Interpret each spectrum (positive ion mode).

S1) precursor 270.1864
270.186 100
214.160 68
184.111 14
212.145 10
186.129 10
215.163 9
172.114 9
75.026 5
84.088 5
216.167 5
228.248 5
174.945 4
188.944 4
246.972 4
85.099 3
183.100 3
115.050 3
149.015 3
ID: The ion is C18H24NO+. This scan alone may not settle the call. Observed at 8.9 min.

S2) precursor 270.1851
270.187 100 precursor
214.160 71 C15H20N+ (loss of C3H4O)
215.161 13
172.112 13 C12H14N+ (loss of C6H10O)
212.146 10
186.131 8
224.269 8
213.009 8
214.124 6
153.068 6
213.148 6
83.086 5 C6H11+
195.025 5
186.947 5
266.905 5
193.078 4
173.123 4
185.114 4
ID: C18H24NO+; most likely C18H23NO as [M+H]+. No structure assigned. This scan alone may not settle the call. Estimated probability 0.73. Observed at 8.9 min.

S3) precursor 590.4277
590.426 100 precursor
89.059 24
573.400 21 C31H57O9+ (loss of NH3)
247.209 17
291.233 13 C19H31O2+
133.089 12
574.409 9
165.091 8 C10H13O2+
177.116 7
209.122 6
509.276 6
248.211 5
448.257 5
529.362 4 C28H51NO8+•
121.064 3 C8H9O+
575.417 3
292.243 3
447.262 3
ID: Best ion formula, uncertain: C31H60NO9+. Class: Phenol ethers. Estimated probability 0.74. Observed at 9.0 min.

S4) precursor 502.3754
485.349 100 C27H49O7+ (loss of NH3)
502.374 61 precursor
121.065 29 C8H9O+
165.093 28
486.351 25
133.087 19
89.061 15
184.074 14 C12H10NO+
500.300 14
243.114 13
359.188 13
290.914 12
475.200 11
485.263 11
247.218 11
381.184 10
492.237 9
90.064 7
ID: Best ion formula, uncertain: C27H52NO7+. Estimated probability 0.53. Observed at 9.1 min.

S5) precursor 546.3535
546.354 100
487.279 54 C23H45NaO7P+ (loss of C3H9N)
104.107 30 C5H14NO+
488.283 21
543.347 20
543.847 17
544.349 10
341.305 9 C21H41O3+
184.074 7 C12H10NO+
86.096 6 C5H12N+
529.369 6
146.984 6 C4H4O4P+
506.361 6
403.232 4
398.761 3
133.085 3
291.235 3
488.241 3
ID: Likely the lipid LPC 18:0 (C26H54NO7P, [M+Na]+). Estimated probability 0.84. Observed at 9.1 min.

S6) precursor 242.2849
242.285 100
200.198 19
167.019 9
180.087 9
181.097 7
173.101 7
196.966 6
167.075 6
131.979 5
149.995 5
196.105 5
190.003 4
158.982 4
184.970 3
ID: Best ion formula, uncertain: C16H36N+. Observed at 9.1 min.

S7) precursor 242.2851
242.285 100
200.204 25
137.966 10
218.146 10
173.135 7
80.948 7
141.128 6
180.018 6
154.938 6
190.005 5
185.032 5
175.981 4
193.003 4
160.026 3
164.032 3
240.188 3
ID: Best ion formula, uncertain: C16H36N+. Observed at 9.1 min.

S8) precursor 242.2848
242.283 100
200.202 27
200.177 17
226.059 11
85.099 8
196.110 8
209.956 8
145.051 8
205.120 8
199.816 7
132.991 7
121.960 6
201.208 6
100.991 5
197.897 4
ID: Best ion formula, uncertain: C16H36N+. Observed at 9.1 min.

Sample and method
Species: Mus musculus
Instrument: maXis
Material: fetal liver
Treatment: poly I:C, Streptococcus
Project: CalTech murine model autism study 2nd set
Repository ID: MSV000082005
